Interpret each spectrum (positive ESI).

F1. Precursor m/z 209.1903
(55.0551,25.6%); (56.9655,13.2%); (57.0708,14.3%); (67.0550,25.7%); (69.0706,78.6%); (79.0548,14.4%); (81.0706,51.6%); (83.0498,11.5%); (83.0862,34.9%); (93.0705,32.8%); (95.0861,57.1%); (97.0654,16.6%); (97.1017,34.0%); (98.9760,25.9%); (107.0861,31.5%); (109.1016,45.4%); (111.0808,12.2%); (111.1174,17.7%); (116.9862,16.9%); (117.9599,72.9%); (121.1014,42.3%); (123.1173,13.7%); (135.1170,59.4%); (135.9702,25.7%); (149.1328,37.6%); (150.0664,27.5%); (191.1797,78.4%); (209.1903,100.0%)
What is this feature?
Likely formula C14H26O2 ([M+H-H2O]+, ion C14H25O+). Likely class: Fatty Acyls. Estimated probability 0.87. RT = 351 s.
Peak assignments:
- 55.0551 = C4H7+
- 57.0708 = C4H9+
- 67.0550 = C5H7+
- 69.0706 = C5H9+
- 79.0548 = C6H7+
- 81.0706 = C6H9+
- 83.0498 = C5H7O+
- 83.0862 = C6H11+
- 93.0705 = C7H9+
- 95.0861 = C7H11+
- 97.0654 = C6H9O+
- 97.1017 = C7H13+
- 107.0861 = C8H11+
- 109.1016 = C8H13+
- 111.0808 = C7H11O+ (C7H14 lost)
- 111.1174 = C8H15+ (C6H10O lost)
- 121.1014 = C9H13+ (C5H12O lost)
- 123.1173 = C9H15+ (C5H10O lost)
- 135.1170 = C10H15+ (C4H10O lost)
- 149.1328 = C11H17+ (C3H8O lost)
- 191.1797 = C14H23+ (H2O lost)
- 209.1903 = C14H25O+ precursor

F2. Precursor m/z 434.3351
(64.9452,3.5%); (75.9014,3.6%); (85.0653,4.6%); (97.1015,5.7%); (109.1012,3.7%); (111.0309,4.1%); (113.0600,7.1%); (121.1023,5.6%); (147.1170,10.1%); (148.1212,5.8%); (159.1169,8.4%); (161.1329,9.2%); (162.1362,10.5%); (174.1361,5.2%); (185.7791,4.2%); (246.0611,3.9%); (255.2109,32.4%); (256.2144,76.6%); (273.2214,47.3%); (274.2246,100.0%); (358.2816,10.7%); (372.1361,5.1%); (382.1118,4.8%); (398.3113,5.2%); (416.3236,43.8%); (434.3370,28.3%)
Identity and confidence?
Tentative composition C27H45O4+. What was isolated is the M+1 isotope of that ion. RT = 351 s

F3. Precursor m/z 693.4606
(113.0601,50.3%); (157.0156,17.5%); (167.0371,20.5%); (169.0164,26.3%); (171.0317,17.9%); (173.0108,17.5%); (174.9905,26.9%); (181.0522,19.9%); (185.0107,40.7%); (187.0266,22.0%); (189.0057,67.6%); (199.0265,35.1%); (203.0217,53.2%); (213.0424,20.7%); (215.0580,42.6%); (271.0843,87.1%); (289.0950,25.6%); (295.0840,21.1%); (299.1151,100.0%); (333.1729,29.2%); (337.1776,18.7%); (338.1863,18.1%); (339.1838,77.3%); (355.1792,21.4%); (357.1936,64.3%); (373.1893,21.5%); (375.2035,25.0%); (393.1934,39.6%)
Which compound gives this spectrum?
Fragments with one fitting formula: 113.0601 C6H9O2+. Formula candidates: C38H66N2O7P+ (96% of fragment height). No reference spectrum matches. RT = 351 s

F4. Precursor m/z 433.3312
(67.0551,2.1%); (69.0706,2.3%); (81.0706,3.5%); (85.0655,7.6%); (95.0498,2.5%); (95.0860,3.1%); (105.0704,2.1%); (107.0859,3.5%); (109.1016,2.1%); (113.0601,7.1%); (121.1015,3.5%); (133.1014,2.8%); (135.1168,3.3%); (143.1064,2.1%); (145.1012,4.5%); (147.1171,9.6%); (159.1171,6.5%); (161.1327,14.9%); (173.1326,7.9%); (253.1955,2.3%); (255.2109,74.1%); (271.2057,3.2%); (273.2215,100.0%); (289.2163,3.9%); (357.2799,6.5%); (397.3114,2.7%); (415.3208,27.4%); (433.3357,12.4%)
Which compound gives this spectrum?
Tentatively Barbourgenin, CC1C2C(CC3C4CCC5CC(O)CCC5(C)C4CCC32C)OC12CCC(CO)CO2 or a related isomer (C27H44O4, [M+H]+). Estimated probability 0.51. RT = 352 s.
Structure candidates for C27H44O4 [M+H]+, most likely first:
- Barbourgenin, CC1C2C(CC3C4CCC5CC(O)CCC5(C)C4CCC32C)OC12CCC(CO)CO2, p=5%
- CC1C2C(CC3C4CCC5CC(O)CCC5(C)C4CCC32C)OC12CCC(C)(O)CO2, p=5%
- CC1COC2(OC3CC4C5CCC6CC(O)CCC6(C)C5CCC4(C)C3C2C)C(O)C1, p=4%
- CC1COC(C2(O)OC3CC4C5CCC6CC(O)CCC6(C)C5CCC4(C)C3C2C)C1, p=3%
- none of these, p=83%
Peak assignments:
- 85.0655 = C5H9O+
- 113.0601 = C6H9O2+
- 145.1012 = C11H13+
- 147.1171 = C11H15+
- 159.1171 = C12H15+
- 161.1327 = C12H17+
- 173.1326 = C13H17+
- 255.2109 = C19H27+
- 273.2215 = C19H29O+
- 357.2799 = C24H37O2+ (C3H8O2 lost)
- 415.3208 = C27H43O3+ (H2O lost)
- 433.3357 = C27H45O4+ precursor

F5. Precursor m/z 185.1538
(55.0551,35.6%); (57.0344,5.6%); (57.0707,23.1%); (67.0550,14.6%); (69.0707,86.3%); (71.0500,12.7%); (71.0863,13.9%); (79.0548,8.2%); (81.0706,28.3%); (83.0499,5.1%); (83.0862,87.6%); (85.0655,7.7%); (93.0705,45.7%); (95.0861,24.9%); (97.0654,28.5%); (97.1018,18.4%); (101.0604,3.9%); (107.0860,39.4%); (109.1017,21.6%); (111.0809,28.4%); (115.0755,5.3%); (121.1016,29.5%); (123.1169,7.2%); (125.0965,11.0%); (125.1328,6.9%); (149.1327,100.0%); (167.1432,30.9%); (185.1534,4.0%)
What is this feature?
Likely delta-Undecalactone, CCCCCCC1CCCC(=O)O1 or a close isomer (C11H20O2, [M+H]+). Estimated probability 0.80. RT = 355 s.
Structure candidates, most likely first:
- delta-Undecalactone, CCCCCCC1CCCC(=O)O1 as [M+H]+, p=18%
- 11-hydroxyundecanoic acid, O=C(O)CCCCCCCCCCO as [M+H-H2O]+, p=6%
- CCCCCCC1(C)CCC(=O)O1 as [M+H]+, p=4%
- none of these, p=72%
Peak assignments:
- 55.0551 = C4H7+
- 57.0344 = C3H5O+
- 57.0707 = C4H9+
- 67.0550 = C5H7+
- 69.0707 = C5H9+
- 71.0500 = C4H7O+
- 71.0863 = C5H11+
- 79.0548 = C6H7+
- 81.0706 = C6H9+
- 83.0499 = C5H7O+
- 83.0862 = C6H11+
- 85.0655 = C5H9O+
- 93.0705 = C7H9+ (C4H12O2 lost)
- 95.0861 = C7H11+ (C4H10O2 lost)
- 97.0654 = C6H9O+ (C5H12O lost)
- 97.1018 = C7H13+ (C4H8O2 lost)
- 107.0860 = C8H11+ (C3H10O2 lost)
- 109.1017 = C8H13+ (C3H8O2 lost)
- 111.0809 = C7H11O+ (C4H10O lost)
- 115.0755 = C6H11O2+ (C5H10 lost)
- 121.1016 = C9H13+ (C2H8O2 lost)
- 123.1169 = C9H15+ (C2H6O2 lost)
- 125.0965 = C8H13O+ (C3H8O lost)
- 125.1328 = C9H17+ (C2H4O2 lost)
- 149.1327 = C11H17+ (2 H2O lost)
- 167.1432 = C11H19O+ (H2O lost)
- 185.1534 = C11H21O2+ precursor

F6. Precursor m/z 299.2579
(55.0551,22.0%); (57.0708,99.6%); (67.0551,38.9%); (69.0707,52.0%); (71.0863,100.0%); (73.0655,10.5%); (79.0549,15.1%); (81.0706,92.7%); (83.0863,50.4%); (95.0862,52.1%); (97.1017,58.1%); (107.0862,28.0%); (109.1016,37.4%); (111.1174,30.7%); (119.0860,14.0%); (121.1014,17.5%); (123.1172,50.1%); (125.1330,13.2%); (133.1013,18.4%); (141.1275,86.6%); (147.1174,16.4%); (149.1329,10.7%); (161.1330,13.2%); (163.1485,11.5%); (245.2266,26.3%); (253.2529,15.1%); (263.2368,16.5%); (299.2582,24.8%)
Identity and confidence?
Likely formula C18H34O3 ([M+H]+, ion C18H35O3+). Likely class: Fatty Acyls. Estimated probability 0.83. RT = 355 s.
Structure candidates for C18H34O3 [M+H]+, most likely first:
- 9-Oxooctadecanoic acid, CCCCCCCCCC(=O)CCCCCCCC(=O)O, p=30%
- 10-Oxooctadecanoic acid, CCCCCCCCC(=O)CCCCCCCCC(=O)O, p=5%
- FA 18:1+1O, CCCCCCCCC1OC1CCCCCCCC(=O)O, p=4%
- none of these, p=61%
Peak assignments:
- 55.0551 = C4H7+
- 57.0708 = C4H9+
- 67.0551 = C5H7+
- 69.0707 = C5H9+
- 71.0863 = C5H11+
- 73.0655 = C4H9O+
- 79.0549 = C6H7+
- 81.0706 = C6H9+
- 83.0863 = C6H11+
- 95.0862 = C7H11+
- 97.1017 = C7H13+
- 107.0862 = C8H11+
- 109.1016 = C8H13+
- 111.1174 = C8H15+
- 119.0860 = C9H11+
- 121.1014 = C9H13+
- 123.1172 = C9H15+
- 125.1330 = C9H17+
- 133.1013 = C10H13+
- 141.1275 = C9H17O+
- 147.1174 = C11H15+
- 149.1329 = C11H17+
- 161.1330 = C12H17+
- 163.1485 = C12H19+
- 245.2266 = C18H29+ (3 H2O lost)
- 253.2529 = C17H33O+ (CH2O2 lost)
- 263.2368 = C18H31O+ (2 H2O lost)
- 299.2582 = C18H35O3+ precursor

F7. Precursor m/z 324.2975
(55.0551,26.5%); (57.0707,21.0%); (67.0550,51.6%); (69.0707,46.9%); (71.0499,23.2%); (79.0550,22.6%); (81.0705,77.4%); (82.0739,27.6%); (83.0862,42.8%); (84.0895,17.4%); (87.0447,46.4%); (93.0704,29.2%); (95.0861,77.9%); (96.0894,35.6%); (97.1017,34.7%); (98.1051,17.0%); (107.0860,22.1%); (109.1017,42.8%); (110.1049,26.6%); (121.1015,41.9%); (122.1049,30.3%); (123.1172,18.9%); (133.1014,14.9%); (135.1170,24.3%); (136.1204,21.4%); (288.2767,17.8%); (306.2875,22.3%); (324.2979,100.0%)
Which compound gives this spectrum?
Tentative composition C21H39O2+. What was isolated is the M+1 isotope of that ion. Estimated probability 0.77. RT = 356 s

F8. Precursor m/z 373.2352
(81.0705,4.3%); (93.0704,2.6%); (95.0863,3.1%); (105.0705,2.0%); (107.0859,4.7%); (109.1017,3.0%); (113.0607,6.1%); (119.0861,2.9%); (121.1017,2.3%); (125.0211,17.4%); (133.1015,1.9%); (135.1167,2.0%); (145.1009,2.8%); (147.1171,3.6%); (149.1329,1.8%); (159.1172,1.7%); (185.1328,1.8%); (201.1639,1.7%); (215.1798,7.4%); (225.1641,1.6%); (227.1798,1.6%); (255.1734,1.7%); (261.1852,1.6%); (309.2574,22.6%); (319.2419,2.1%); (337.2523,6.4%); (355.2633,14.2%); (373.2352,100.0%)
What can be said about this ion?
Tentative composition C21H34NaO4+. Likely class: Steroids and steroid derivatives. This scan alone may not settle the call. Estimated probability 0.69. RT = 357 s.
Structure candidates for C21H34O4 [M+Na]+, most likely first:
- Tetrahydrocorticosterone, CC12CC(O)C3C(CCC4CC(O)CCC43C)C1CCC2C(=O)CO, p=20%
- none of these, p=80%
Peak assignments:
- 81.0705 = C6H9+
- 93.0704 = C7H9+
- 95.0863 = C7H11+
- 105.0705 = C8H9+
- 107.0859 = C8H11+
- 109.1017 = C8H13+
- 113.0607 = C6H9O2+
- 119.0861 = C9H11+
- 121.1017 = C9H13+
- 125.0211 = C4H6NaO3+
- 133.1015 = C10H13+
- 135.1167 = C10H15+
- 145.1009 = C11H13+
- 147.1171 = C11H15+
- 149.1329 = C11H17+
- 159.1172 = C12H15+
- 185.1328 = C14H17+
- 201.1639 = C15H21+
- 215.1798 = C16H23+
- 227.1798 = C17H23+
- 255.1734 = C16H24NaO+
- 261.1852 = C17H25O2+
- 373.2352 = C21H34NaO4+ precursor

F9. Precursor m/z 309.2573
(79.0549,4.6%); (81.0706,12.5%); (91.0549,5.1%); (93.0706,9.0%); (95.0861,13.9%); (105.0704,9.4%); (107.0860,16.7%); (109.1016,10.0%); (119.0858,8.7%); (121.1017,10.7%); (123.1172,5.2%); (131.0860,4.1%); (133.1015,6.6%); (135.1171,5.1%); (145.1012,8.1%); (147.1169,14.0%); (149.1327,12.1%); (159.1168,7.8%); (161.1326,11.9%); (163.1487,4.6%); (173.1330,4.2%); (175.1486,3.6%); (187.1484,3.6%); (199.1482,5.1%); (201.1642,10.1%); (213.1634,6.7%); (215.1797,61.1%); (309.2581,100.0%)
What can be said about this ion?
Tentative composition C23H33+. Estimated probability 0.78. RT = 357 s.
Peak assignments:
- 79.0549 = C6H7+
- 81.0706 = C6H9+
- 91.0549 = C7H7+
- 93.0706 = C7H9+
- 95.0861 = C7H11+
- 105.0704 = C8H9+
- 107.0860 = C8H11+
- 109.1016 = C8H13+
- 119.0858 = C9H11+
- 121.1017 = C9H13+
- 123.1172 = C9H15+
- 131.0860 = C10H11+
- 133.1015 = C10H13+
- 135.1171 = C10H15+
- 145.1012 = C11H13+
- 147.1169 = C11H15+
- 149.1327 = C11H17+
- 159.1168 = C12H15+
- 161.1326 = C12H17+
- 163.1487 = C12H19+
- 173.1330 = C13H17+
- 175.1486 = C13H19+
- 187.1484 = C14H19+
- 199.1482 = C15H19+
- 201.1642 = C15H21+
- 213.1634 = C16H21+ (C7H12 lost)
- 215.1797 = C16H23+ (C7H10 lost)
- 309.2581 = C23H33+ precursor

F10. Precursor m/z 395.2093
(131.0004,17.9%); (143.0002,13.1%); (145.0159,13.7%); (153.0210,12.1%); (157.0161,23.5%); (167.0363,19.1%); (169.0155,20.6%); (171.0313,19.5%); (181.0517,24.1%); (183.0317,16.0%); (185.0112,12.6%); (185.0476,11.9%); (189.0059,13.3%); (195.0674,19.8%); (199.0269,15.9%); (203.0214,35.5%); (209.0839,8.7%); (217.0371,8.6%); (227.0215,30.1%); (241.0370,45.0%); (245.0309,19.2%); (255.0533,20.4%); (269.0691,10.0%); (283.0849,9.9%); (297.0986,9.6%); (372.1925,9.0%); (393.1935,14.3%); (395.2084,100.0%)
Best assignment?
Likely metal adduct ion. Estimated probability 0.73. RT = 363 s

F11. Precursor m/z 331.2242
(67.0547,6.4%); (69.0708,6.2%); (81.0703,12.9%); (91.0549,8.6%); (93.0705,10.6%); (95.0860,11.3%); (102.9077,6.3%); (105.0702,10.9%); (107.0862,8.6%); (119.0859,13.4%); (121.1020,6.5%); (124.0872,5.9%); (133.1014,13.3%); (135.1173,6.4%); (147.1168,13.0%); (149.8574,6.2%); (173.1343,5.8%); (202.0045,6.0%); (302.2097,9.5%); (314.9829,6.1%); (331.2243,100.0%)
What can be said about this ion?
Tentative composition C19H32NaO3+. Another ion of the same compound would help confirm this. Estimated probability 0.88. RT = 367 s.
Peak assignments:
- 67.0547 = C5H7+
- 69.0708 = C5H9+
- 81.0703 = C6H9+
- 91.0549 = C7H7+
- 93.0705 = C7H9+
- 95.0860 = C7H11+
- 105.0702 = C8H9+
- 107.0862 = C8H11+
- 119.0859 = C9H11+
- 121.1020 = C9H13+
- 133.1014 = C10H13+
- 135.1173 = C10H15+
- 147.1168 = C11H15+
- 331.2243 = C19H32NaO3+ precursor

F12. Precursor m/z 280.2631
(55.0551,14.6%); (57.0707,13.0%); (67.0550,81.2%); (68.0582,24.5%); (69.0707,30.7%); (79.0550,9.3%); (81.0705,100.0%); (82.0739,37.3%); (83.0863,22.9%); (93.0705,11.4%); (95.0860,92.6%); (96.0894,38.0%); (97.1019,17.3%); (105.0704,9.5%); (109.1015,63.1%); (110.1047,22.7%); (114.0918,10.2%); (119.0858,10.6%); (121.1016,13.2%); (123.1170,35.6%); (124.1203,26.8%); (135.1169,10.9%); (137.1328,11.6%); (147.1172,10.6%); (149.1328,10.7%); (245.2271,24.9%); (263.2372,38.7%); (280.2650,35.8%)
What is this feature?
A weak lead: FA 18:2 amide, C18H33NO, [M+H]+. Estimated probability 0.64. RT = 367 s.
Peak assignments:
- 55.0551 = C4H7+
- 57.0707 = C4H9+
- 67.0550 = C5H7+
- 69.0707 = C5H9+
- 79.0550 = C6H7+
- 81.0705 = C6H9+
- 83.0863 = C6H11+
- 93.0705 = C7H9+
- 95.0860 = C7H11+
- 97.1019 = C7H13+
- 105.0704 = C8H9+
- 109.1015 = C8H13+
- 114.0918 = C6H12NO+
- 119.0858 = C9H11+
- 121.1016 = C9H13+
- 123.1170 = C9H15+
- 135.1169 = C10H15+
- 137.1328 = C10H17+
- 147.1172 = C11H15+
- 149.1328 = C11H17+
- 245.2271 = C18H29+ (H2O + NH3 lost)
- 263.2372 = C18H31O+ (NH3 lost)
- 280.2650 = C18H34NO+ precursor

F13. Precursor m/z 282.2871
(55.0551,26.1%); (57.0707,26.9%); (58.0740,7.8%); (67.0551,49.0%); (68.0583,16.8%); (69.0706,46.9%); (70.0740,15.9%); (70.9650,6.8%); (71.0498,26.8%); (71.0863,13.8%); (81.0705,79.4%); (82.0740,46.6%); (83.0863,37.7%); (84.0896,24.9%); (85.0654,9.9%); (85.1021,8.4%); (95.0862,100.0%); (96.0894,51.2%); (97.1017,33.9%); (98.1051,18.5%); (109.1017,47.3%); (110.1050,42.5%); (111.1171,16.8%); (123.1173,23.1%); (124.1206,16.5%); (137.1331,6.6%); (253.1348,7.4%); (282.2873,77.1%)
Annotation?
Composition C19H37O+; not identified further. What was isolated is the M+1 isotope of that ion. Estimated probability 0.97. RT = 372 s

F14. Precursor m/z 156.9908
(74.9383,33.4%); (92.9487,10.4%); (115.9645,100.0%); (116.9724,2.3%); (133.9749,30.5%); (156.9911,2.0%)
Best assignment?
Likely inorganic or metal-containing ion. Estimated probability 0.80. RT = 375 s

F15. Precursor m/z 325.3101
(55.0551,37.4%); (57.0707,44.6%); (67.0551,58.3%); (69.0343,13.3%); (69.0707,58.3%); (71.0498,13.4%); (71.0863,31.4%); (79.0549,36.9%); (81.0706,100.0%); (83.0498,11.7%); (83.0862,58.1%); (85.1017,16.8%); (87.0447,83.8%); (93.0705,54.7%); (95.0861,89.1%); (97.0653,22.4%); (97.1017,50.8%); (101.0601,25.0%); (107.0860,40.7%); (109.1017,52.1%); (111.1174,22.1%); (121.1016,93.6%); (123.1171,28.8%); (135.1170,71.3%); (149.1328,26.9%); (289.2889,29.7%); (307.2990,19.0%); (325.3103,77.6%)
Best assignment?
A weak lead: FA 21:1, C21H40O2, [M+H]+. Estimated probability 0.68. RT = 379 s.
Peak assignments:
- 55.0551 = C4H7+
- 57.0707 = C4H9+
- 67.0551 = C5H7+
- 69.0343 = C4H5O+
- 69.0707 = C5H9+
- 71.0498 = C4H7O+
- 71.0863 = C5H11+
- 79.0549 = C6H7+
- 81.0706 = C6H9+
- 83.0498 = C5H7O+
- 83.0862 = C6H11+
- 85.1017 = C6H13+
- 87.0447 = C4H7O2+
- 93.0705 = C7H9+
- 95.0861 = C7H11+
- 97.0653 = C6H9O+
- 97.1017 = C7H13+
- 101.0601 = C5H9O2+
- 107.0860 = C8H11+
- 109.1017 = C8H13+
- 111.1174 = C8H15+
- 121.1016 = C9H13+
- 123.1171 = C9H15+
- 135.1170 = C10H15+
- 149.1328 = C11H17+
- 289.2889 = C21H37+ (2 H2O lost)
- 325.3103 = C21H41O2+ precursor

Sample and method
Organism or sample type: Homo sapiens
Instrument: Q Exactive
Sample metadata: clinical group: rheumatoid arthritis; treatment: anti-inflammatory diet; extract: methanol-water (1:1); method: C18 reverse phase, ESI positive, Q Exactive; material: feces; time: visit T3
Project: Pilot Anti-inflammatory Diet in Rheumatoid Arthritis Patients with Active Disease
